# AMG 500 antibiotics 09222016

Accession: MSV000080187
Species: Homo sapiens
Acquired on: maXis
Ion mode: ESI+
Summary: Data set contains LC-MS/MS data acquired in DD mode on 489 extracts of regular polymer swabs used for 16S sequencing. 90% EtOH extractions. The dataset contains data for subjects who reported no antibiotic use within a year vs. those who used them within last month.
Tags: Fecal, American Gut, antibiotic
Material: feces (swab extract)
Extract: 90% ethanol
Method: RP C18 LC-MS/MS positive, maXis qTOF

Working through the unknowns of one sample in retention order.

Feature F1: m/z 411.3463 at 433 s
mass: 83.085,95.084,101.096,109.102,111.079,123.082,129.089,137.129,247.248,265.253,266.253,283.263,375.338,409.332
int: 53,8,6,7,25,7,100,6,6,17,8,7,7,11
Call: Ion C25H47O4+, likely [M+H]+ of C25H46O4; structure open.

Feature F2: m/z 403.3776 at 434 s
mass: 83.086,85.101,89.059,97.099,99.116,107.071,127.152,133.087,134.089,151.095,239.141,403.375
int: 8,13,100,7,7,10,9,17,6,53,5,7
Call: Ion C24H51O4+, likely [M+H]+ of C24H50O4; structure open. This scan alone may not settle the call. Estimated probability 0.78.
Assigned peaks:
403.375 = precursor
151.095 = C6H15O4+
99.116 = C7H15+
85.101 = C6H13+
83.086 = C6H11+
Possible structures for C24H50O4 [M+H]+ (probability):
2-[2-(2-octadecoxyethoxy)ethoxy]ethanol, CCCCCCCCCCCCCCCCCCOCCOCCOCCO (0.31)
CCCCCCCCCCCC(OCCOCCOCCO)C(C)CC(C)C (0.04)
1-[2-[2-(2-nonoxyethoxy)ethoxy]ethoxy]nonane, CCCCCCCCCOCCOCCOCCOCCCCCCCCC (0.03)
other (0.62)

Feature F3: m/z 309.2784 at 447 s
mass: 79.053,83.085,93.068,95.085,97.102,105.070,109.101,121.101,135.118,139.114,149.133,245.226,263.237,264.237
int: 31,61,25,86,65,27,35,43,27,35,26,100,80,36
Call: Composition C20H37O2+; not identified further. This scan alone may not settle the call. Estimated probability 0.97.
Assigned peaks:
245.226 = C18H29+ (loss of C2H8O2)
121.101 = C9H13+ (loss of C11H24O2)
109.101 = C8H13+
105.070 = C8H9+
97.102 = C7H13+
95.085 = C7H11+
83.085 = C6H11+
79.053 = C6H7+

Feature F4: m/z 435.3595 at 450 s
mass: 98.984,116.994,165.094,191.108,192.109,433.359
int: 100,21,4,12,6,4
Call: Tentatively Tris(2-ethylhexyl)phosphate, CCCCC(CC)COP(=O)(OCC(CC)CCCC)OCC(CC)CCCC or a related isomer (C24H51O4P, [M+H]+). This scan alone may not settle the call. Estimated probability 0.59.
Assigned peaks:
98.984 = H4O4P+
Possible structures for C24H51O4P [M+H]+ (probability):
Tris(2-ethylhexyl)phosphate, CCCCC(CC)COP(=O)(OCC(CC)CCCC)OCC(CC)CCCC (0.35)
trioctyl phosphate, CCCCCCCCOP(=O)(OCCCCCCCC)OCCCCCCCC (0.03)
didodecyl hydrogen phosphate, CCCCCCCCCCCCOP(=O)(O)OCCCCCCCCCCCC (0.03)
other (0.59)

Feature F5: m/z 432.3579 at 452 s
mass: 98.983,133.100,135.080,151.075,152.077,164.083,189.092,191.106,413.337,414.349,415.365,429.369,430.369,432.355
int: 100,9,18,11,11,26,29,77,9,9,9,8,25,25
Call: Fragments with one fitting formula: 135.080 C9H11O+, 133.100 C10H13+. Formula: undetermined. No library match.

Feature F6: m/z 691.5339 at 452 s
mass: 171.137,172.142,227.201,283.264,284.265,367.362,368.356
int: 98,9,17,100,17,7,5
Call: Ion formula probably C38H75O10+. Another ion of the same compound would help confirm this.

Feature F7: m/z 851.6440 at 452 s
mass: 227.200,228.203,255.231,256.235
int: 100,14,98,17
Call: Ion formula probably C46H91O13+. Another ion of the same compound would help confirm this. Estimated probability 0.53.
Assigned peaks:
255.231 = C16H31O2+
227.200 = C14H27O2+

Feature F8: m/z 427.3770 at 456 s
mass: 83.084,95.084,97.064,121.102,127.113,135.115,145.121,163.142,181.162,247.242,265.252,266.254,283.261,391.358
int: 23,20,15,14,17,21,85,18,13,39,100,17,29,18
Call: Candidate ion formulas, none certain: C26H51O4+, score 0.15. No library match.

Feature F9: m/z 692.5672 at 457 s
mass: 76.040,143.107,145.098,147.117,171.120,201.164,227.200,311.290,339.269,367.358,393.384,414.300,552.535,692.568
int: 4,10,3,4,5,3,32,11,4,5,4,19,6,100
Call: Fragments with one fitting formula: 76.040 C2H6NO2+. Formula: undetermined. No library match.

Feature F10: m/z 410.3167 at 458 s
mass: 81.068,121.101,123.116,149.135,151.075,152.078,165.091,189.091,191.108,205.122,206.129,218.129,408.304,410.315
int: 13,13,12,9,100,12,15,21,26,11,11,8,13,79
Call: Fragments with one fitting formula: 123.116 C9H15+, 121.101 C9H13+. Formula: undetermined. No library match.

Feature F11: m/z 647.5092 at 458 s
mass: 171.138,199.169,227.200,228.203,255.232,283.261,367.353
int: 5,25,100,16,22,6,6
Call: Ion formula probably C36H71O9+. Another ion of the same compound would help confirm this. Estimated probability 0.55.
Assigned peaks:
283.261 = C18H35O2+
255.232 = C16H31O2+
227.200 = C14H27O2+
199.169 = C12H23O2+
171.138 = C10H19O2+

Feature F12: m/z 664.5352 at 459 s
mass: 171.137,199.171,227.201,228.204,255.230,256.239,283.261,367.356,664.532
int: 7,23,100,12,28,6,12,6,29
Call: Composition C36H74NO9+; not identified further. This scan alone may not settle the call.

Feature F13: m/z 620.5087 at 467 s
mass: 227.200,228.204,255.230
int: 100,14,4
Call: Tentatively CCCCCCCCCCCC(=O)OCCOCCOCCOCCOCCOC(=O)CCCCCCCCCCC or a related isomer (C34H66O8, [M+NH4]+). Estimated probability 0.57.
Assigned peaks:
255.230 = C16H31O2+
227.200 = C14H27O2+
Possible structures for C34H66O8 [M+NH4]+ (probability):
CCCCCCCCCCCC(=O)OCCOCCOCCOCCOCCOC(=O)CCCCCCCCCCC (0.57)
other (0.43)

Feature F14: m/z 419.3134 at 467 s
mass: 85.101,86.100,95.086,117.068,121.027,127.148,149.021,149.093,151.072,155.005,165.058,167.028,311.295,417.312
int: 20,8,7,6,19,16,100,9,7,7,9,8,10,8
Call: Ion formula probably C26H43O4+. Some main peaks are unassigned, so the spectrum may be mixed.

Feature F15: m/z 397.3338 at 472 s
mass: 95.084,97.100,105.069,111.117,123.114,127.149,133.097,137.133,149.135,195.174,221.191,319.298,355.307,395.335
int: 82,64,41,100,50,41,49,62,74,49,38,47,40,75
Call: Fragments with one fitting formula: 133.097 C5H13N2O2+, 111.117 C8H15+, 97.100 C7H13+. Formula: undetermined. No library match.

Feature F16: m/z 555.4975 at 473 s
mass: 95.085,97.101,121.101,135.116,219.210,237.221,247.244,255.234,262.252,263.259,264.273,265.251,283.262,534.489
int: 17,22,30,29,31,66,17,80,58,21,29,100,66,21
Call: Ion C34H67O5+, likely [M+H]+ of C34H66O5; structure open. Likely class: Fatty Acyls. This scan alone may not settle the call. Estimated probability 0.88.
Assigned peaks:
283.262 = C18H35O2+
265.251 = C18H33O+
237.221 = C16H29O+
219.210 = C16H27+
135.116 = C10H15+
121.101 = C9H13+
97.101 = C7H13+
95.085 = C7H11+

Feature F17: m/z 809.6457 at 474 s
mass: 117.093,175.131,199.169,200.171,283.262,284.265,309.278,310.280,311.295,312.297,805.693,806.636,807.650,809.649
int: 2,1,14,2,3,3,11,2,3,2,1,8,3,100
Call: Tentatively CCCCCCCCCCCCCCCCCC(=O)OCCOCCOCCOCCOCCOCCOC(=O)CCCCCCCCCCCCCCC or a related isomer (C46H90O9, [M+Na]+). Another ion of the same compound would help confirm this. Estimated probability 0.56.
Assigned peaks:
809.649 = precursor
311.295 = C20H39O2+
309.278 = C20H37O2+
283.262 = C18H35O2+
199.169 = C12H23O2+
175.131 = C9H19O3+

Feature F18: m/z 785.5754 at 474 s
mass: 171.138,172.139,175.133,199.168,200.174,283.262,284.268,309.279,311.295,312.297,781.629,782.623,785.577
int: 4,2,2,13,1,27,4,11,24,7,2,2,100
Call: Ion C42H82NaO11+, likely [M+Na]+ of C42H82O11; structure open. Another ion of the same compound would help confirm this. Estimated probability 0.73.
Assigned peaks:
785.577 = precursor
311.295 = C20H39O2+
309.279 = C20H37O2+
283.262 = C18H35O2+
199.168 = C12H23O2+
175.133 = C9H19O3+
171.138 = C10H19O2+

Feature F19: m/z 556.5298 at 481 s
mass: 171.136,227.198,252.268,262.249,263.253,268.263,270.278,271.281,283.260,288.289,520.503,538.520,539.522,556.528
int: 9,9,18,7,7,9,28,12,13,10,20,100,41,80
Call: Tentatively the lipid Cer 34:0;O3 (C34H69NO4, [M+H]+). This scan alone may not settle the call. Estimated probability 0.54.
Assigned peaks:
556.528 = precursor
538.520 = C34H68NO3+ (loss of H2O)
288.289 = C17H38NO2+
270.278 = C17H36NO+
268.263 = C17H34NO+
252.268 = C17H34N+

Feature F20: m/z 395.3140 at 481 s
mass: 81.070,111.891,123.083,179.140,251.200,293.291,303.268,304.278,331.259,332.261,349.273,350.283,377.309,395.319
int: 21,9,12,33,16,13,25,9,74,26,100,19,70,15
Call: Precursor loses C2H6O to 349.273. Fragments with one fitting formula: 81.070 C6H9+. Formula: undetermined. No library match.

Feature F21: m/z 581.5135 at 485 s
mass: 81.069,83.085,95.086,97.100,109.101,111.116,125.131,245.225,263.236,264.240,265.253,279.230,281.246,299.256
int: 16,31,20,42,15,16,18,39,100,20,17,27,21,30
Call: Ion formula probably C36H69O5+. Estimated probability 0.72.
Assigned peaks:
299.256 = C18H35O3+
281.246 = C18H33O2+
279.230 = C18H31O2+
265.253 = C18H33O+
263.236 = C18H31O+
245.225 = C18H29+
111.116 = C8H15+
109.101 = C8H13+
97.100 = C7H13+
95.086 = C7H11+
83.085 = C6H11+
81.069 = C6H9+
Possible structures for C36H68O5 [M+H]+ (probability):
12-(12-hydroxyoctadecanoyloxy)octadec-9-enoic acid, CCCCCCC(O)CCCCCCCCCCC(=O)OC(CC=CCCCCCCCC(=O)O)CCCCCC (0.16)
[(Z,12R)-12-hydroxyoctadec-9-enoyl] 12-hydroxyoctadecanoate, CCCCCCC(O)CC=CCCCCCCCC(=O)OC(=O)CCCCCCCCCCC(O)CCCCCC (0.07)
other (0.77)

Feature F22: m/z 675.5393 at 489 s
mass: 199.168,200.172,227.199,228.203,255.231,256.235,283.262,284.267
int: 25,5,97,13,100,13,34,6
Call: Ion formula probably C38H75O9+. Another ion of the same compound would help confirm this. Estimated probability 0.59.
Assigned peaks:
283.262 = C18H35O2+
255.231 = C16H31O2+
227.199 = C14H27O2+
199.168 = C12H23O2+

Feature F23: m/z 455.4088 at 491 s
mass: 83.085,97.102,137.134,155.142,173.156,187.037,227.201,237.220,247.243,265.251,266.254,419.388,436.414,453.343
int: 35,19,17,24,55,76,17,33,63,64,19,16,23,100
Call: Ion formula probably C28H55O4+. Some main peaks are unassigned, so the spectrum may be mixed.

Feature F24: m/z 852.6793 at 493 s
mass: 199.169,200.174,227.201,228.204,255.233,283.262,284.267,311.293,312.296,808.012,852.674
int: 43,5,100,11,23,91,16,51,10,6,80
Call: Ion formula probably C46H94NO12+. Another ion of the same compound would help confirm this. Estimated probability 0.71.
Assigned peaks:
852.674 = precursor
311.293 = C20H39O2+
283.262 = C18H35O2+
199.169 = C12H23O2+

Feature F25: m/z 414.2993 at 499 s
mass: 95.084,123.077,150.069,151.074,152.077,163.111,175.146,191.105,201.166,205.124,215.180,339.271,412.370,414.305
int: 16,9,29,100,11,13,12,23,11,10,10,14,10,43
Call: Ion formula probably C26H40NO3+.

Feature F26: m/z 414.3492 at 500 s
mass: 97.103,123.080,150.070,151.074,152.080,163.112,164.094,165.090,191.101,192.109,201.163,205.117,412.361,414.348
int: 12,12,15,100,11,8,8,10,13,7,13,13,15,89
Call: Candidate ion formulas, none certain: C24H49NO2P+, score 0.14. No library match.

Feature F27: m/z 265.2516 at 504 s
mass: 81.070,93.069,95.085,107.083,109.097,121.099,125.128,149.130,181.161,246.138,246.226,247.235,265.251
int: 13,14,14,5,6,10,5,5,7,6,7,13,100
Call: Composition C18H33O+; not identified further. May be an in-source fragment.

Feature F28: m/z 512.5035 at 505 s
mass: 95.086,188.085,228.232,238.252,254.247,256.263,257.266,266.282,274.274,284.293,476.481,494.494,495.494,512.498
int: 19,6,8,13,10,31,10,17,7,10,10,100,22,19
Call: Composition C32H66NO3+; not identified further. This scan alone may not settle the call.

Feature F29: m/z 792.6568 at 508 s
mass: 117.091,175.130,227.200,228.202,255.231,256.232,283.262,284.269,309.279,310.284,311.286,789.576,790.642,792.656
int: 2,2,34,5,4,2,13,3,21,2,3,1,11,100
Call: Ion formula probably C44H90NO10+. Estimated probability 0.59.
Assigned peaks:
792.656 = precursor
309.279 = C20H37O2+
283.262 = C18H35O2+
255.231 = C16H31O2+
227.200 = C14H27O2+
117.091 = C6H13O2+
Possible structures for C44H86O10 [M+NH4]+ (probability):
CCCCCCCCCCCCCCCCCC(=O)OCCOCCOCCOCCOCCOCCOCCOC(=O)CCCCCCCCCCC (0.44)
other (0.56)
